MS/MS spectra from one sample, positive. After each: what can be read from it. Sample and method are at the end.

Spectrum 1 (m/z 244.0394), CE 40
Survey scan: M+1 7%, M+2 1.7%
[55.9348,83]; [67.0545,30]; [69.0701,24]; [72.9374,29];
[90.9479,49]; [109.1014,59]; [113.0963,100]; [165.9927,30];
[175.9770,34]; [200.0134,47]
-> Reads as iron adduct ion (FeC9H16O4+). Elutes at 5.4 min.

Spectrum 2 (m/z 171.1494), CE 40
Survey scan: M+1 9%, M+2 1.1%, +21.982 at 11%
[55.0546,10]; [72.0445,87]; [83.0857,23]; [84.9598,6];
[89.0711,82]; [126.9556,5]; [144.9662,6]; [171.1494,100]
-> Tentatively 3-Cyclohexyl-1,1-dimethylurea, CN(C)C(=O)NC1CCCCC1 (C9H18N2O, [M+H]+). Elutes at 5.7 min.
Possible structures for C9H18N2O [M+H]+ (probability): 3-Cyclohexyl-1,1-dimethylurea, CN(C)C(=O)NC1CCCCC1 (50%) | none of these (50%)
Fragment ions: 171.1494 C9H19N2O+ precursor | 89.0711 C3H9N2O+ loss of C6H10 | 83.0857 C6H11+ loss of C3H8N2O | 72.0445 C3H6NO+ loss of C6H13N | 55.0546 C4H7+ loss of C5H12N2O

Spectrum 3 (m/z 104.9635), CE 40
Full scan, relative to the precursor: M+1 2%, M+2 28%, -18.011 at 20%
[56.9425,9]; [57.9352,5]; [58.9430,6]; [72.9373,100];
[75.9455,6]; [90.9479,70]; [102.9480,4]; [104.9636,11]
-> Reads as inorganic or metal-containing ion. Elutes at 5.7 min.

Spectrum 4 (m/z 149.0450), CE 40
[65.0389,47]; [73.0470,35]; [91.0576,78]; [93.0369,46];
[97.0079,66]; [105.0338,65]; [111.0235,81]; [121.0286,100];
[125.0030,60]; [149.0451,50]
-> No confident match or formula. The spectrum may be mixed. Elutes at 5.7 min.

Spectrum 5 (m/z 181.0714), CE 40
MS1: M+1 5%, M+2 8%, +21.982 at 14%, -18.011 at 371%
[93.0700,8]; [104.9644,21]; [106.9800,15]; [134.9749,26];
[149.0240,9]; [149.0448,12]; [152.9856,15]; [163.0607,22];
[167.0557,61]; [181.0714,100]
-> Ion formula probably C7H9N4O2+. This spectrum alone may not be enough to confirm it. Elutes at 5.8 min.

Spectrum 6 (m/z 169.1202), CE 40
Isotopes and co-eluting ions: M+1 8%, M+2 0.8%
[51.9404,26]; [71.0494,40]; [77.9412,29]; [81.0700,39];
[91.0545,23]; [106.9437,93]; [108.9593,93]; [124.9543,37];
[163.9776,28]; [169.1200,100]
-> Unassigned. Elutes at 5.9 min.

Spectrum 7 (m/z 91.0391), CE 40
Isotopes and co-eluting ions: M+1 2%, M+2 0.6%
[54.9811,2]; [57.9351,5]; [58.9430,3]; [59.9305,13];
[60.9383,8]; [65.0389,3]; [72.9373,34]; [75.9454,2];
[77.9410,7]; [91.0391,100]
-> Likely formula C3H6O3 ([M+H]+, ion C3H7O3+). Elutes at 5.9 min.

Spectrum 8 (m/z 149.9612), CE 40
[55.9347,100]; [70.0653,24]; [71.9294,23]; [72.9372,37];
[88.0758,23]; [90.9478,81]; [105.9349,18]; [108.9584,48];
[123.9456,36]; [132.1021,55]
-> Reads as inorganic or metal-containing ion. The spectrum may be mixed. Elutes at 6.0 min.

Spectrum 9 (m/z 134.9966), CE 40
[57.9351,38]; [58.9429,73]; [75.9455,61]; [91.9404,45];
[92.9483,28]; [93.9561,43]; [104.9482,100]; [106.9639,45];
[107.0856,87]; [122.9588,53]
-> Reads as inorganic or metal-containing ion. The spectrum may be mixed. Elutes at 6.5 min.

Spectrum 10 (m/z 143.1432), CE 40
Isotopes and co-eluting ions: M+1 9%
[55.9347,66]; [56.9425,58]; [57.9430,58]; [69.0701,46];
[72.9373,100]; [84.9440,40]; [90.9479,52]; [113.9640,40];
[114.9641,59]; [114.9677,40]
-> Ion formula probably C9H19O+. This spectrum alone may not be enough to confirm it. Much of the strong signal is not assigned to this ion. Elutes at 6.5 min.

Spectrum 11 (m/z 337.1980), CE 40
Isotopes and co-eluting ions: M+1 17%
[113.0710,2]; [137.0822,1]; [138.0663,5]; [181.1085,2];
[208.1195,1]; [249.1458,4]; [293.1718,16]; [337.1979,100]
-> [M+H]+ of C15H24N6O3, probably C1CN(c2nc(N3CCOCC3)nc(N3CCOCC3)n2)CCO1. Class: Triazines. Elutes at 6.8 min.
Possible structures for C15H24N6O3 [M+H]+ (probability): C1CN(c2nc(N3CCOCC3)nc(N3CCOCC3)n2)CCO1 (73%) | 4-(3,5-dimorpholin-4-yl-1,2,4-triazin-6-yl)morpholine, C1CN(c2nnc(N3CCOCC3)c(N3CCOCC3)n2)CCO1 (4%) | none of these (23%)
Fragment ions: 337.1979 C15H25N6O3+ precursor | 293.1718 C13H21N6O2+ loss of C2H4O | 249.1458 C11H17N6O+ loss of C4H8O2 | 208.1195 C9H14N5O+ loss of C6H11NO2 | 181.1085 C8H13N4O+ loss of C7H12N2O2 | 138.0663 C6H8N3O+ loss of C9H17N3O2 | 137.0822 C6H9N4+ | 113.0710 C5H9N2O+

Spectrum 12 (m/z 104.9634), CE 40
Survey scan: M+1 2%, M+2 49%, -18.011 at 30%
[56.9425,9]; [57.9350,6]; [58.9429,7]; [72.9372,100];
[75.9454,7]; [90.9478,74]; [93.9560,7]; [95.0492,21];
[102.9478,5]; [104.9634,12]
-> Reads as inorganic or metal-containing ion. Elutes at 6.8 min.

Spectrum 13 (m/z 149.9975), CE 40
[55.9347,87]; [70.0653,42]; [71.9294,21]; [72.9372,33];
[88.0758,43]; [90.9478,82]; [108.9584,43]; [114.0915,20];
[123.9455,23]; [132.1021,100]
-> Reads as inorganic or metal-containing ion. The spectrum may be mixed. Elutes at 6.9 min.

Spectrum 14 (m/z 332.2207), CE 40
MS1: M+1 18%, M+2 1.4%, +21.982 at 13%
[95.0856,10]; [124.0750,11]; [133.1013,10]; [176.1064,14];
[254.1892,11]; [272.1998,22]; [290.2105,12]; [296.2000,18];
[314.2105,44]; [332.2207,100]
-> Ion formula probably C20H30NO3+. Elutes at 7.2 min.
Fragment ions: 332.2207 C20H30NO3+ precursor | 314.2105 C20H28NO2+ loss of H2O | 176.1064 C11H14NO+ loss of C9H16O2 | 133.1013 C10H13+ loss of C10H17NO3 | 124.0750 C7H10NO+ | 95.0856 C7H11+

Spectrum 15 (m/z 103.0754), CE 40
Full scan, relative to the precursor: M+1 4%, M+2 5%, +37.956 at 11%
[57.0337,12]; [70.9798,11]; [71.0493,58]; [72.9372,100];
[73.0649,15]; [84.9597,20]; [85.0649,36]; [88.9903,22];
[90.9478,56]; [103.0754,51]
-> Ion formula C5H11O2+; adduct and structure open. Much of the strong signal is not assigned to this ion. Elutes at 7.2 min.

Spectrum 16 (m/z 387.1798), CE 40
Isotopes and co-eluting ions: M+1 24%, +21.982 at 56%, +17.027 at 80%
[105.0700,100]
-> Ion formula probably C22H27O6+. Elutes at 7.3 min.
Fragment ions: 105.0700 C8H9+

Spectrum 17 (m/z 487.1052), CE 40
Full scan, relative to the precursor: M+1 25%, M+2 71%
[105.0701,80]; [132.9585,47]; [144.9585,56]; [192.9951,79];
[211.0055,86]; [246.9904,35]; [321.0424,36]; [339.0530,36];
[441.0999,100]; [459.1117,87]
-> Neutral losses: CO to 459.1117, CH2O2 to 441.0999. Candidate ion formulas, none certain: C16H27N2O11S2+ (score 0.41, explains 92%). Elutes at 7.4 min.

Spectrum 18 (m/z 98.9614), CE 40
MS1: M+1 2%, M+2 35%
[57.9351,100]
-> Reads as inorganic or metal-containing ion. Elutes at 7.5 min.

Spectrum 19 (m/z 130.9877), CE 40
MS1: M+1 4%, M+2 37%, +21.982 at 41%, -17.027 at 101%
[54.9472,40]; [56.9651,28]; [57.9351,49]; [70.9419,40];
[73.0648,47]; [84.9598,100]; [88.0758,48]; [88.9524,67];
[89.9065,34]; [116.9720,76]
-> Reads as inorganic or metal-containing ion. Elutes at 7.5 min.

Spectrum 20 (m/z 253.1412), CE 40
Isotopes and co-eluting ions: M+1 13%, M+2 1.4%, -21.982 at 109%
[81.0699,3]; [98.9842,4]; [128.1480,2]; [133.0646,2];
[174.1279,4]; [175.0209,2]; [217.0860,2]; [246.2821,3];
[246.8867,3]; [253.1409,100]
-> Ion formula probably C12H22NaO4+. This spectrum alone may not be enough to confirm it. Elutes at 7.6 min.

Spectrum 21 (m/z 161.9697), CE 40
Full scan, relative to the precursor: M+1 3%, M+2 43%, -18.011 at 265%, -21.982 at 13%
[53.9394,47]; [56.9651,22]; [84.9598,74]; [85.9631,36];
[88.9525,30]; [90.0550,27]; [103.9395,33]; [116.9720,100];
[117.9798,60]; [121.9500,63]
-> Reads as inorganic or metal-containing ion. Elutes at 7.8 min.

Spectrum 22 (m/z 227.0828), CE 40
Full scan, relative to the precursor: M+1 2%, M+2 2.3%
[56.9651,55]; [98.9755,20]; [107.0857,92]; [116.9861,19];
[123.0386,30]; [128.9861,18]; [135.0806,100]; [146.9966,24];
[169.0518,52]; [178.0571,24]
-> Not annotated. Elutes at 7.9 min.

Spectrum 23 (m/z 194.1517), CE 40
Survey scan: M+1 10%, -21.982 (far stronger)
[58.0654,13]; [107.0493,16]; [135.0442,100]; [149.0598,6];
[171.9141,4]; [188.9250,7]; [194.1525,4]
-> Ion formula C10H21NNaO+; adduct and structure open. This ion alone may not settle the call. Much of the strong signal is not assigned to this ion. Elutes at 7.9 min.

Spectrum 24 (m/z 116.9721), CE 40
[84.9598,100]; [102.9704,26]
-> Reads as inorganic or metal-containing ion. The spectrum may be mixed. Elutes at 8.0 min.

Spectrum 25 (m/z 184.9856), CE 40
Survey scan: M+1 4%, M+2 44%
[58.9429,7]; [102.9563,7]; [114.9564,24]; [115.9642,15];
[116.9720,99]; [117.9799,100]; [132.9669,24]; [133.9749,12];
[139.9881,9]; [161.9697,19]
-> Reads as inorganic or metal-containing ion. Elutes at 8.0 min.

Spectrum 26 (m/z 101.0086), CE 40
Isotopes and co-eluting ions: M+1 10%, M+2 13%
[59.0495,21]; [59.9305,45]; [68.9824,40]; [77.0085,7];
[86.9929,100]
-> Reads as magnesium adduct ion (MgC2H5O3+). Elutes at 8.1 min.

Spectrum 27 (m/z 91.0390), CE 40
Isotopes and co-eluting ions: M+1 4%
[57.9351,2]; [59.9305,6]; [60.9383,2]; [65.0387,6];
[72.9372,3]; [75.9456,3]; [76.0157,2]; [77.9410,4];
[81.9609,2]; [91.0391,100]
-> Likely formula C3H6O3 ([M+H]+, ion C3H7O3+). Elutes at 8.4 min.

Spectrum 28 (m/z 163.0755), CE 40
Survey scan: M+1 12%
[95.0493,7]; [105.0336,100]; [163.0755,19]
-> Likely formula C10H10O2 ([M+H]+, ion C10H11O2+). Elutes at 8.4 min.
Possible structures for C10H10O2 [M+H]+ (probability): Benzoylacetone, CC(=O)CC(=O)c1ccccc1 (30%) | Allyl benzoate, C=CCOC(=O)c1ccccc1 (18%) | 1-(7-methoxycyclohepta-1,3,4,6-tetraen-1-yl)ethanone, COC1=CC=C=CC=C1C(C)=O (12%) | none of these (40%)
Fragment ions: 163.0755 C10H11O2+ precursor | 105.0336 C7H5O+ loss of C3H6O | 95.0493 C6H7O+ loss of C4H4O

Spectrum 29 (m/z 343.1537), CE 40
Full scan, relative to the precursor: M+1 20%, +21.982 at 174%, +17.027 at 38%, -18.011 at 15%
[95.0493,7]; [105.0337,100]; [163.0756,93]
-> Tentatively Di(propylene glycol) dibenzoate, CC(COCC(C)OC(=O)c1ccccc1)OC(=O)c1ccccc1 (C20H22O5, [M+H]+). Class: Benzene and substituted derivatives. Elutes at 8.4 min.
Possible structures for C20H22O5 [M+H]+ (probability): Di(propylene glycol) dibenzoate, CC(COCC(C)OC(=O)c1ccccc1)OC(=O)c1ccccc1 (52%) | 2-(2-benzoyloxypropoxy)propyl benzoate, CC(COC(=O)c1ccccc1)OCC(C)OC(=O)c1ccccc1 (22%) | 3-(3-benzoyloxypropoxy)propyl benzoate, O=C(OCCCOCCCOC(=O)c1ccccc1)c1ccccc1 (12%) | 2-(1-benzoyloxypropan-2-yloxy)propyl benzoate, CC(COC(=O)c1ccccc1)OC(C)COC(=O)c1ccccc1 (6%) | none of these (8%)
Fragment ions: 163.0756 C10H11O2+ loss of C10H12O3 | 105.0337 C7H5O+ | 95.0493 C6H7O+

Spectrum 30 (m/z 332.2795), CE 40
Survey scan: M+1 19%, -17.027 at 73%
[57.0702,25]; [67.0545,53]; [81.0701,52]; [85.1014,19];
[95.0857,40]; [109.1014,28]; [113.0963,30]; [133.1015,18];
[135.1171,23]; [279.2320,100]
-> Likely formula C18H34O4 ([M+NH4]+, ion C18H38NO4+). Elutes at 8.5 min.
Fragment ions: 279.2320 C18H31O2+ loss of 2 H2O + NH3 | 135.1171 C10H15+ loss of C8H23NO4 | 133.1015 C10H13+ loss of C8H25NO4 | 113.0963 C7H13O+ | 109.1014 C8H13+ | 95.0857 C7H11+ | 85.1014 C6H13+ | 81.0701 C6H9+ | 67.0545 C5H7+ | 57.0702 C4H9+

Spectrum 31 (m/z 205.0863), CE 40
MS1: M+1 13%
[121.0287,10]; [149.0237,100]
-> [M+H-H2O]+ of C12H14O4, probably Monobutyl phthalate, CCCCOC(=O)c1ccccc1C(=O)O. Class: Benzene and substituted derivatives. Elutes at 8.6 min.
Possible structures for C12H14O4 [M+H-H2O]+ (probability): Monobutyl phthalate, CCCCOC(=O)c1ccccc1C(=O)O (82%) | none of these (18%)
Fragment ions: 149.0237 C8H5O3+ loss of C4H8 | 121.0287 C7H5O2+ loss of C5H8O

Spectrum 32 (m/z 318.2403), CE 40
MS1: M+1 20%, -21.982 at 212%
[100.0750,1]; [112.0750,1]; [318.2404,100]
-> Ion formula C18H33NNaO2+; adduct and structure open. This ion alone may not settle the call. Elutes at 8.7 min.
Fragment ions: 318.2404 C18H33NNaO2+ precursor | 112.0750 C6H10NO+ | 100.0750 C5H10NO+

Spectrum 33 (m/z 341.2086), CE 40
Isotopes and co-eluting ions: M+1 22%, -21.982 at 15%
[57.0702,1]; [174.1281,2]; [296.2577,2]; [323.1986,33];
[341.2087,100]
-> Ion formula probably C20H30NaO3+. This spectrum alone may not be enough to confirm it. Elutes at 8.8 min.
Fragment ions: 341.2087 C20H30NaO3+ precursor | 323.1986 C20H28NaO2+ loss of H2O | 57.0702 C4H9+

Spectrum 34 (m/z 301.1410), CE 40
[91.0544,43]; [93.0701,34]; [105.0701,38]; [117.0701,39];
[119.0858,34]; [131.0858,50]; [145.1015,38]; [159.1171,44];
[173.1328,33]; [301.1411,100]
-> Likely formula C16H22O4 ([M+Na]+, ion C16H22NaO4+). The spectrum may be mixed. Elutes at 8.8 min.
Fragment ions: 301.1411 C16H22NaO4+ precursor | 173.1328 C13H17+ loss of C3H5NaO4 | 159.1171 C12H15+ loss of C4H7NaO4 | 145.1015 C11H13+ loss of C5H9NaO4 | 131.0858 C10H11+ loss of C6H11NaO4 | 119.0858 C9H11+ loss of C7H11NaO4 | 117.0701 C9H9+ loss of C7H13NaO4 | 105.0701 C8H9+ loss of C8H13NaO4 | 93.0701 C7H9+ | 91.0544 C7H7+

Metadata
Organism: Mus musculus
Instrument: Thermo Q Exactive HF hybrid Orbitrap
Genotype: wild type
Treatment: room temperature control 23 C
Time: 2 days
Method: positive mode, BEH C18
Material: brown adipose tissue
Dataset: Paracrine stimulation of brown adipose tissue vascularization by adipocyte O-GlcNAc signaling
